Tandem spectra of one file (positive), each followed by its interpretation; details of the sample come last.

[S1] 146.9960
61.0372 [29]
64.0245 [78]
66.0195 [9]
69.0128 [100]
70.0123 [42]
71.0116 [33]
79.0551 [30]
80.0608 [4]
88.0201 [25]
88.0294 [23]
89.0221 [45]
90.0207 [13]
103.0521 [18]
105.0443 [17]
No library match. Formula: undetermined. Small ions: 71.0116 C3H3O2+. RT = 26 s

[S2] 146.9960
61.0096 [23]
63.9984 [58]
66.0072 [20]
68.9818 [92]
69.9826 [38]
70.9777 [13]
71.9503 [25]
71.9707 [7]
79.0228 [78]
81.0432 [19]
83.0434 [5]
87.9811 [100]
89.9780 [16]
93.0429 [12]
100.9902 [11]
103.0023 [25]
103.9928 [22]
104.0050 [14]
Reads as inorganic or metal-containing ion. This scan alone may not settle the call. Estimated probability 0.78. RT = 21 s

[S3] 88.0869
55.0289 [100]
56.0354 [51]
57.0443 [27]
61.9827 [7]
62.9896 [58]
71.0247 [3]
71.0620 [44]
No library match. Formula: undetermined. Losses from the precursor: CH5N to 57.0443. Small ions: 57.0443 C2H5N2+. RT = 21 s

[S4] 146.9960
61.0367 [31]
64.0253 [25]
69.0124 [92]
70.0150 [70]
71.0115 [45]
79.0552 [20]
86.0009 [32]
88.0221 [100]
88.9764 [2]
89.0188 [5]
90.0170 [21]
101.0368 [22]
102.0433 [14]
Reads as inorganic or metal-containing ion. This scan alone may not settle the call. Estimated probability 0.65. RT = 22 s

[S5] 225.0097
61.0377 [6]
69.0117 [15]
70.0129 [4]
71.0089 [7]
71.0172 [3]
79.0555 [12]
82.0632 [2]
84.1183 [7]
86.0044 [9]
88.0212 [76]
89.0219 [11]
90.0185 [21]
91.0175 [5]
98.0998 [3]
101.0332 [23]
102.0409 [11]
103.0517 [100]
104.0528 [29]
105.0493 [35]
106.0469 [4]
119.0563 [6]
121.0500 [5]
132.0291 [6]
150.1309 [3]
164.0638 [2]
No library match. Formula: undetermined. Small ions: 101.0332 C3H5N2O2+. RT = 26 s

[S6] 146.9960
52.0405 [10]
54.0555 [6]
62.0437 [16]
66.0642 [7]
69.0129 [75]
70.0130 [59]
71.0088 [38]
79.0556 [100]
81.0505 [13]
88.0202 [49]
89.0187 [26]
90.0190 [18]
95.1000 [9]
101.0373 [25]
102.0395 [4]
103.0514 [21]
Reads as inorganic or metal-containing ion. This scan alone may not settle the call. Estimated probability 0.54. RT = 23 s

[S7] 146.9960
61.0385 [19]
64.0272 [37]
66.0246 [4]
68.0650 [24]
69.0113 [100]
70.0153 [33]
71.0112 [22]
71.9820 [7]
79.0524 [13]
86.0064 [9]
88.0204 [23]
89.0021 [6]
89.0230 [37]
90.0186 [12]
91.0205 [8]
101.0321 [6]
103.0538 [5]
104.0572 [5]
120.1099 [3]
Reads as inorganic or metal-containing ion. This scan alone may not settle the call. Estimated probability 0.70. RT = 22 s

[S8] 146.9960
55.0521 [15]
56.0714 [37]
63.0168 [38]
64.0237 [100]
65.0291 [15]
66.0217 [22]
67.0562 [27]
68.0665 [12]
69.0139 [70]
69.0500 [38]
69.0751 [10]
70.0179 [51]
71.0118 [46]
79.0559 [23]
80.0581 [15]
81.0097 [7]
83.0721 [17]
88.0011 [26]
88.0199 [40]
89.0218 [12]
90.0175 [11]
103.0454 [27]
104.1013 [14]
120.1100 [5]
Reads as inorganic or metal-containing ion. This scan alone may not settle the call. Estimated probability 0.66. RT = 23 s

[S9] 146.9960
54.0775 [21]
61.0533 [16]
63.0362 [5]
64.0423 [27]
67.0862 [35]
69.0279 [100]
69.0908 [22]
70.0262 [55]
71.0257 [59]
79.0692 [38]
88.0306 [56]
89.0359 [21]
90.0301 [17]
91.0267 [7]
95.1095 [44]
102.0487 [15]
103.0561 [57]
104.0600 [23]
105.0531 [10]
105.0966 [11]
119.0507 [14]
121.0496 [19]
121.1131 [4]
Reads as inorganic or metal-containing ion. This scan alone may not settle the call. Estimated probability 0.53. RT = 24 s

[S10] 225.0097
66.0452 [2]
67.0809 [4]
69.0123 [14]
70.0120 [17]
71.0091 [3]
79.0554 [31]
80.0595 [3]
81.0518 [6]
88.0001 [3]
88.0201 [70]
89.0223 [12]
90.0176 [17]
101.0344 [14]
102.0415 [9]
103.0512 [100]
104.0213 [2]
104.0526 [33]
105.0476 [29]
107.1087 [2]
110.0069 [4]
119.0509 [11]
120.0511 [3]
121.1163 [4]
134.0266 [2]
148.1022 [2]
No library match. Candidate ion formulas, none certain: C7H10KN2O2S+ (score 0.36, explains 58%). RT = 25 s

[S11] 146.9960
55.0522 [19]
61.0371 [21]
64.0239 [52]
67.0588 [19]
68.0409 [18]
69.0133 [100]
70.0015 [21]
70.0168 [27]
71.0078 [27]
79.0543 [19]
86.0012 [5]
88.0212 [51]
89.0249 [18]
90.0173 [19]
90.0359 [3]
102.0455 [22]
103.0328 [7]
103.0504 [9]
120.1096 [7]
Reads as inorganic or metal-containing ion. This scan alone may not settle the call. Estimated probability 0.67. RT = 23 s

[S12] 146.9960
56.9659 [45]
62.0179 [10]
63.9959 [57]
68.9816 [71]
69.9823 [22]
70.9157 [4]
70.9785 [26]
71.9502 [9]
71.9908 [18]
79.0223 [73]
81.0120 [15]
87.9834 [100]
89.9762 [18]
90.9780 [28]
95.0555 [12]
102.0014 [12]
Reads as inorganic or metal-containing ion. This scan alone may not settle the call. Estimated probability 0.77. RT = 21 s

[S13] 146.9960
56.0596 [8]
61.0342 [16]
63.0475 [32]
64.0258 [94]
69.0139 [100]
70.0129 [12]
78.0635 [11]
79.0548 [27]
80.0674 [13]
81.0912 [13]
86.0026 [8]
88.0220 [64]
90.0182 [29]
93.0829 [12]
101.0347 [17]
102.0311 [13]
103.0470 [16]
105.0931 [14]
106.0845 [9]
Reads as inorganic or metal-containing ion. This scan alone may not settle the call. Estimated probability 0.61. RT = 24 s

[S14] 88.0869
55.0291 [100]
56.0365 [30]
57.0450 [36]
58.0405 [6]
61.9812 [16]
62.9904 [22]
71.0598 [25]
Likely formula C3H9N3 ([M+H]+, ion C3H10N3+). Some main peaks are unassigned, so the spectrum may be mixed. RT = 21 s

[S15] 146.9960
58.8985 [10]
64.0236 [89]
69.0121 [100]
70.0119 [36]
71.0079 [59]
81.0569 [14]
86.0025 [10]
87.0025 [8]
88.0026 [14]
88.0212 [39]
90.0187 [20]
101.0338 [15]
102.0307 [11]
Reads as inorganic or metal-containing ion. This scan alone may not settle the call. Estimated probability 0.65. RT = 22 s

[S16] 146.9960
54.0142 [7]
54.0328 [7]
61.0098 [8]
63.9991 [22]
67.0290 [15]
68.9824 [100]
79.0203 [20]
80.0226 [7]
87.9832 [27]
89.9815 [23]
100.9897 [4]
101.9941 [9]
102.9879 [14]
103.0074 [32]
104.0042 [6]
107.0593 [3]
Reads as inorganic or metal-containing ion. This scan alone may not settle the call. Estimated probability 0.76. RT = 25 s

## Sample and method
Species named by the depositors: Marine sponges, algae and tunicates
Study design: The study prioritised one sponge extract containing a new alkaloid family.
Method: UPLC-QTOF MS/MS, Agilent 6545
Material: marine sponge n-BuOH extract
Extract: n-BuOH partition of EtOH extract
Project: Marine Specimens Lab
